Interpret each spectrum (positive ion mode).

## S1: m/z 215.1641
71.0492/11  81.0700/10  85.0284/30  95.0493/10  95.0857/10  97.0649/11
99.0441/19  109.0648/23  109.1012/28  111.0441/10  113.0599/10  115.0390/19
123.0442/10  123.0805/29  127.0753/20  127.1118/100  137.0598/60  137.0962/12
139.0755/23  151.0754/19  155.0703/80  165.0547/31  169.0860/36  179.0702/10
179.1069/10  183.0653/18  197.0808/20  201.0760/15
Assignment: Ion C12H23O3+, likely [M+H]+ of C12H22O3; structure open. Eluted at 9.9 min.

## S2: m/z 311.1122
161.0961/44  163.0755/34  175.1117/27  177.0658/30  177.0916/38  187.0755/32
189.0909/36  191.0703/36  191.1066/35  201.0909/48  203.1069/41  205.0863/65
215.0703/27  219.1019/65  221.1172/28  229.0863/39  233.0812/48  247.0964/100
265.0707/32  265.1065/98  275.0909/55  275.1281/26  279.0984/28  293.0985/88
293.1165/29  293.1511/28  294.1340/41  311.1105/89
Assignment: Ion C15H19O7+, likely [M+H]+ of C15H18O7; structure open. Eluted at 9.9 min.
Peaks:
- 311.1105 = C15H19O7+ precursor
- 275.0909 = C15H15O5+ (loss of 2 H2O)
- 265.1065 = C14H17O5+ (loss of CH2O2)
- 265.0707 = C13H13O6+ (loss of C2H6O)
- 247.0964 = C14H15O4+ (loss of CH2O2 + H2O)
- 233.0812 = C13H13O4+ (loss of C2H6O3)
- 229.0863 = C14H13O3+ (loss of CH6O4)
- 221.1172 = C13H17O3+ (loss of C2H2O4)
- 219.1019 = C13H15O3+ (loss of C2H4O4)
- 215.0703 = C13H11O3+ (loss of C2H8O4)
- 205.0863 = C12H13O3+ (loss of C3H6O4)
- 203.1069 = C13H15O2+ (loss of C2H4O5)
- 201.0909 = C13H13O2+ (loss of C2H6O5)
- 191.1066 = C12H15O2+ (loss of C3H4O5)
- 191.0703 = C11H11O3+ (loss of C4H8O4)
- 189.0909 = C12H13O2+ (loss of C3H6O5)
- 187.0755 = C12H11O2+ (loss of C3H8O5)
- 177.0916 = C11H13O2+ (loss of C4H6O5)
- 175.1117 = C12H15O+ (loss of C3H4O6)
- 163.0755 = C10H11O2+ (loss of C5H8O5)
- 161.0961 = C11H13O+ (loss of C4H6O6)

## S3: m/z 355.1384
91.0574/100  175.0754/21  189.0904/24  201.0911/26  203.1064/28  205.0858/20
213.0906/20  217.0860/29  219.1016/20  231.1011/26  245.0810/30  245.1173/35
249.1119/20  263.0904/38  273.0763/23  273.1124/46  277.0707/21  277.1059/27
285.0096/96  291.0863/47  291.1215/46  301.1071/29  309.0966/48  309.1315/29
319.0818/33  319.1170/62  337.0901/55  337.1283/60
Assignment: Ion C17H23O8+, likely [M+H]+ of C17H22O8; structure open. Eluted at 9.9 min.
Peaks:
- 337.1283 = C17H21O7+ (loss of H2O)
- 319.1170 = C17H19O6+ (loss of 2 H2O)
- 309.0966 = C15H17O7+ (loss of C2H6O)
- 301.1071 = C17H17O5+ (loss of 3 H2O)
- 291.0863 = C15H15O6+ (loss of C2H8O2)
- 277.0707 = C14H13O6+ (loss of C3H10O2)
- 273.1124 = C16H17O4+ (loss of CH6O4)
- 273.0763 = C15H13O5+ (loss of C2H10O3)
- 249.1119 = C14H17O4+ (loss of C3H6O4)
- 245.1173 = C15H17O3+ (loss of C2H6O5)
- 245.0810 = C14H13O4+ (loss of C3H10O4)
- 231.1011 = C14H15O3+ (loss of C3H8O5)
- 219.1016 = C13H15O3+ (loss of C4H8O5)
- 217.0860 = C13H13O3+ (loss of C4H10O5)
- 213.0906 = C14H13O2+ (loss of C3H10O6)
- 205.0858 = C12H13O3+ (loss of C5H10O5)
- 203.1064 = C13H15O2+ (loss of C4H8O6)
- 201.0911 = C13H13O2+ (loss of C4H10O6)
- 189.0904 = C12H13O2+ (loss of C5H10O6)
- 175.0754 = C11H11O2+ (loss of C6H12O6)

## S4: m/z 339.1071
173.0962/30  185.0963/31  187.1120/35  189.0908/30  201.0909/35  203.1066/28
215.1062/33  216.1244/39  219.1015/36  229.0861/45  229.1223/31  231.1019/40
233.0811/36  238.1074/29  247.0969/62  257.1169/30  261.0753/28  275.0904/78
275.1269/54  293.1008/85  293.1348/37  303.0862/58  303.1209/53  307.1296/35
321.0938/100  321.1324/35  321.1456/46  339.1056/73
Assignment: Best ion formula, uncertain: C16H19O8+. Eluted at 9.9 min.
Peaks:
- 339.1056 = C16H19O8+ precursor
- 303.0862 = C16H15O6+ (loss of 2 H2O)
- 261.0753 = C14H13O5+ (loss of C2H6O3)
- 247.0969 = C14H15O4+ (loss of C2H4O4)
- 233.0811 = C13H13O4+ (loss of C3H6O4)
- 231.1019 = C14H15O3+ (loss of C2H4O5)
- 229.0861 = C14H13O3+ (loss of C2H6O5)
- 219.1015 = C13H15O3+ (loss of C3H4O5)
- 215.1062 = C14H15O2+ (loss of C2H4O6)
- 203.1066 = C13H15O2+ (loss of C3H4O6)
- 201.0909 = C13H13O2+ (loss of C3H6O6)
- 189.0908 = C12H13O2+ (loss of C4H6O6)
- 187.1120 = C13H15O+ (loss of C3H4O7)
- 185.0963 = C13H13O+ (loss of C3H6O7)
- 173.0962 = C12H13O+ (loss of C4H6O7)

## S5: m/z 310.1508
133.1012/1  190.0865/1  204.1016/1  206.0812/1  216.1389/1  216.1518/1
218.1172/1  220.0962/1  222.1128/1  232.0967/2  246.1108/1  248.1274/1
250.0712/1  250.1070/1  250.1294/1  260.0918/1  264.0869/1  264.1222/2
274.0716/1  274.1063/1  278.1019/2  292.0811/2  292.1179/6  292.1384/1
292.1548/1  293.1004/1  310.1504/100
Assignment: Reads as metal adduct ion. Eluted at 9.9 min.

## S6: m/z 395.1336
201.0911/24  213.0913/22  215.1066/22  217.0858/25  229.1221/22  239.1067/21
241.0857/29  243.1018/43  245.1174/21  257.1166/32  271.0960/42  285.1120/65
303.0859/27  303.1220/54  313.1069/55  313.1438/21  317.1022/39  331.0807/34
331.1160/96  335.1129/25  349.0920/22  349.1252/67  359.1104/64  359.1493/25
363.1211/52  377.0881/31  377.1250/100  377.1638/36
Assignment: Precursor loses C2H6O to 349.0920, C2H4O2 to 335.1129. Eluted at 9.9 min.

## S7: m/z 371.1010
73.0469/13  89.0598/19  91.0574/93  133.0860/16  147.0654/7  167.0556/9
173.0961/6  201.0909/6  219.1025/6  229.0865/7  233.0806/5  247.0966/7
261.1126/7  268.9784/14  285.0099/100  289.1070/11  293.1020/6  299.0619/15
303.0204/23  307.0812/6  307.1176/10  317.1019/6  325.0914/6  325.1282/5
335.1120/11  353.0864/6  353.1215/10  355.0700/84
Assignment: Best ion formula, uncertain: C15H19F3N2NaO2S+. Eluted at 9.9 min.
Peaks:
- 355.0700 = C14H15F3N2NaO2S+ (loss of CH4)
- 289.1070 = C14H19F2O2S+ (loss of CFN2Na)
- 261.1126 = C13H19F2OS+ (loss of C2FN2NaO)
- 233.0806 = C11H15F2OS+ (loss of C4H4FN2NaO)
- 201.0909 = C13H13O2+ (loss of C2H6F3N2NaS)
- 173.0961 = C12H13O+ (loss of C3H6F3N2NaOS)
- 91.0574 = C4H11S+

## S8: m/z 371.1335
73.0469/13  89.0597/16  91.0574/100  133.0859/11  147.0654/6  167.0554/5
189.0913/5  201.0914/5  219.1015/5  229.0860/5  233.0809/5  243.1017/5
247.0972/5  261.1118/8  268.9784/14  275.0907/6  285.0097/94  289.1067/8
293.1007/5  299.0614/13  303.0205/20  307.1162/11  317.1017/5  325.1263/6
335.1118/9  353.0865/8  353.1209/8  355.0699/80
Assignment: Reads as siloxane background ion. Eluted at 10.0 min.

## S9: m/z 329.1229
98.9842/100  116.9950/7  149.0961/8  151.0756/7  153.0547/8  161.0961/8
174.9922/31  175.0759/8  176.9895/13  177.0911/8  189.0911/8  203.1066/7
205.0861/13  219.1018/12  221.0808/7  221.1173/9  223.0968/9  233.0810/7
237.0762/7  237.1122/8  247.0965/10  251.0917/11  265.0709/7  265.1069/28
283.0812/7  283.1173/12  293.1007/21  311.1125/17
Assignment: Ion C15H21O8+, likely [M+H]+ of C15H20O8; structure open. Eluted at 10.0 min.

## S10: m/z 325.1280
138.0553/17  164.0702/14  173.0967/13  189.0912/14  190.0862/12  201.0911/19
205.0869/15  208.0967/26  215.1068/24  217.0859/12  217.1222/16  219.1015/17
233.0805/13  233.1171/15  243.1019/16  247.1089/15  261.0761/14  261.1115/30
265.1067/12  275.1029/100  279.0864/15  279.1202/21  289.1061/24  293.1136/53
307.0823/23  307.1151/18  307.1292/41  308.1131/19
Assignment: Best ion formula, uncertain: C16H21O7+. This spectrum alone may not be enough to confirm it. Eluted at 10.0 min.

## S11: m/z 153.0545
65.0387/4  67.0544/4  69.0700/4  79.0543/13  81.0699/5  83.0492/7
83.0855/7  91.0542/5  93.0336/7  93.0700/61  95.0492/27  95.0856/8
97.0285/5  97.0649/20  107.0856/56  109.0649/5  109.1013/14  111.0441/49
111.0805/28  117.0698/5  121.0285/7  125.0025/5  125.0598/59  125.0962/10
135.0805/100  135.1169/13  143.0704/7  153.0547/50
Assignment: Ion formula C8H9O3+; adduct and structure open. Eluted at 10.0 min.
Peaks:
- 153.0547 = C8H9O3+ precursor
- 125.0598 = C7H9O2+ (loss of CO)
- 121.0285 = C7H5O2+ (loss of CH4O)
- 111.0441 = C6H7O2+ (loss of C2H2O)
- 109.0649 = C7H9O+ (loss of CO2)
- 97.0649 = C6H9O+ (loss of C2O2)
- 97.0285 = C5H5O2+ (loss of C3H4O)
- 95.0492 = C6H7O+ (loss of C2H2O2)
- 93.0336 = C6H5O+ (loss of C2H4O2)
- 91.0542 = C7H7+ (loss of CH2O3)
- 83.0492 = C5H7O+ (loss of C3H2O2)
- 81.0699 = C6H9+ (loss of C2O3)
- 79.0543 = C6H7+ (loss of C2H2O3)
- 69.0700 = C5H9+ (loss of C3O3)

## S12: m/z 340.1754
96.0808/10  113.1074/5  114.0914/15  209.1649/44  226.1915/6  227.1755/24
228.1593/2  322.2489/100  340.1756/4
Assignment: Fragments with one fitting formula: 114.0914 C6H12NO+, 113.1074 C6H13N2+, 96.0808 C6H10N+. Eluted at 10.0 min.

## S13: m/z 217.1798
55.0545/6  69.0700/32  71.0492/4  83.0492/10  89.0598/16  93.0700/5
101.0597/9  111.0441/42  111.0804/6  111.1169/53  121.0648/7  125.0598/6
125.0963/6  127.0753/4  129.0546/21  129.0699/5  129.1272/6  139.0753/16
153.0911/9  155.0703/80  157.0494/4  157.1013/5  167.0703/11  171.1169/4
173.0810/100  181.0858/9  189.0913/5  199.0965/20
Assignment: Ion C12H25O3+, likely [M+H]+ of C12H24O3; structure open. Eluted at 10.0 min.

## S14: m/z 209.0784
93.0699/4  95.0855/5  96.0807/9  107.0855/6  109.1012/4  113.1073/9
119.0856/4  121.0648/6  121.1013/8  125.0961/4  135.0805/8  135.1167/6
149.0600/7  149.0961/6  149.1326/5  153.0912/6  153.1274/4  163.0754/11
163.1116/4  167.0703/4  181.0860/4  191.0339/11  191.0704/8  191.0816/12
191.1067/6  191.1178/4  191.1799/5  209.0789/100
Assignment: Best ion formula, uncertain: C9H14NaO4+. A better scan would help confirm this. Eluted at 10.0 min.

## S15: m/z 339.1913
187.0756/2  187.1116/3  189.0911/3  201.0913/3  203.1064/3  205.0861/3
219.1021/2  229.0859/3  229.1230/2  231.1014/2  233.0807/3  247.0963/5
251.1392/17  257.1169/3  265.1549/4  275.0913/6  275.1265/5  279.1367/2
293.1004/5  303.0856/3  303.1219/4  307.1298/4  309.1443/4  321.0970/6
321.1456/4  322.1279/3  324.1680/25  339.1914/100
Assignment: Ranked ion formulas (unconfirmed): C17H27N2O5+, score 0.17. Eluted at 10.0 min.

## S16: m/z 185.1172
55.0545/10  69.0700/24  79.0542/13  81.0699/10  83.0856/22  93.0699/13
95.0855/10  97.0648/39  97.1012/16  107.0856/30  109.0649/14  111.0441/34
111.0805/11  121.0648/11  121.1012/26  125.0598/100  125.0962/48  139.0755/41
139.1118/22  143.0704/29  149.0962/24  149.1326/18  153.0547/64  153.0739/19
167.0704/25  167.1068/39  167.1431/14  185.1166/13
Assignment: Ion C10H17O3+, likely [M+H]+ of C10H16O3; structure open. Eluted at 10.0 min.
Peaks:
- 185.1166 = C10H17O3+ precursor
- 167.1068 = C10H15O2+ (loss of H2O)
- 149.0962 = C10H13O+ (loss of 2 H2O)
- 143.0704 = C7H11O3+ (loss of C3H6)
- 139.1118 = C9H15O+ (loss of CH2O2)
- 139.0755 = C8H11O2+ (loss of C2H6O)
- 125.0962 = C8H13O+ (loss of C2H4O2)
- 125.0598 = C7H9O2+ (loss of C3H8O)
- 121.1012 = C9H13+ (loss of CH2O2 + H2O)
- 121.0648 = C8H9O+ (loss of C2H8O2)
- 111.0805 = C7H11O+ (loss of C3H6O2)
- 111.0441 = C6H7O2+ (loss of C4H10O)
- 109.0649 = C7H9O+ (loss of C3H8O2)
- 107.0856 = C8H11+ (loss of C2H6O3)
- 97.1012 = C7H13+ (loss of C3H4O3)
- 97.0648 = C6H9O+ (loss of C4H8O2)
- 95.0855 = C7H11+ (loss of C3H6O3)
- 93.0699 = C7H9+ (loss of C3H8O3)
- 83.0856 = C6H11+ (loss of C4H6O3)
- 81.0699 = C6H9+ (loss of C4H8O3)
- 79.0542 = C6H7+ (loss of C4H10O3)
- 69.0700 = C5H9+ (loss of C5H8O3)
- 55.0545 = C4H7+ (loss of C6H10O3)

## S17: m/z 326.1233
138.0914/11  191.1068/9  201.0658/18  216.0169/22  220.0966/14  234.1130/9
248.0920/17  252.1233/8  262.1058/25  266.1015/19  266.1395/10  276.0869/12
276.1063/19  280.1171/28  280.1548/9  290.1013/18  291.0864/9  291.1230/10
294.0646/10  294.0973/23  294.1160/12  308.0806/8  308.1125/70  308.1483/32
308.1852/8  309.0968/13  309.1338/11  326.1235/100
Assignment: Ion C15H20NO7+, likely [M+H]+ of C15H19NO7; structure open. Eluted at 10.0 min.
Peaks:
- 326.1235 = C15H20NO7+ precursor
- 309.0968 = C15H17O7+ (loss of NH3)
- 308.1125 = C15H18NO6+ (loss of H2O)
- 294.0973 = C14H16NO6+ (loss of CH4O)
- 291.0864 = C15H15O6+ (loss of H2O + NH3)
- 280.1171 = C14H18NO5+ (loss of CH2O2)
- 276.0869 = C14H14NO5+ (loss of CH6O2)
- 266.1015 = C13H16NO5+ (loss of C2H4O2)
- 252.1233 = C13H18NO4+ (loss of C2H2O3)
- 248.0920 = C13H14NO4+ (loss of C2H6O3)
- 234.1130 = C13H16NO3+ (loss of C2H4O4)
- 220.0966 = C12H14NO3+ (loss of C3H6O4)
- 191.1068 = C12H15O2+ (loss of C3H5NO5)
- 138.0914 = C8H12NO+ (loss of C7H8O6)

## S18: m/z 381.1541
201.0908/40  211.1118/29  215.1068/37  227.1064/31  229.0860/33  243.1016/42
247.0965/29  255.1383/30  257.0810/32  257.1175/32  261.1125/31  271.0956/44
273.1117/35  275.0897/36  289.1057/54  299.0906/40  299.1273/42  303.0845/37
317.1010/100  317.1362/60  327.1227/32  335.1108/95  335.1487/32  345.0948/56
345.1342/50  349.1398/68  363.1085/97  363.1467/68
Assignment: Precursor loses 2 H2O to 345.1342, CH2O2 to 335.1487, 3 H2O to 327.1227, C6H12O6 to 201.0908. Eluted at 10.0 min.

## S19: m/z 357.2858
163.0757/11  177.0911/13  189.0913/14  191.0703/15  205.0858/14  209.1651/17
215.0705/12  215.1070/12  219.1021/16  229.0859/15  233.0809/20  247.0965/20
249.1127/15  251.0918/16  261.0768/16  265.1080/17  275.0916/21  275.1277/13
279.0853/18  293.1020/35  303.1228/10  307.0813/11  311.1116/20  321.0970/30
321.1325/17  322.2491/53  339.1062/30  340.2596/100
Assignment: Precursor loses NH3 to 340.2596, H2O + NH3 to 322.2491. Eluted at 10.1 min.

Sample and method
Source given for the study: environmental samples
Study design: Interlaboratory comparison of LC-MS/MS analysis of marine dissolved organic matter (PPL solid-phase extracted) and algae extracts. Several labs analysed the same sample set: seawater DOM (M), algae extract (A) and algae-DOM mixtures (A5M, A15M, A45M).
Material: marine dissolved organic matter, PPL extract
Method: laboratory 24
Extract: PPL solid-phase extraction
Dataset: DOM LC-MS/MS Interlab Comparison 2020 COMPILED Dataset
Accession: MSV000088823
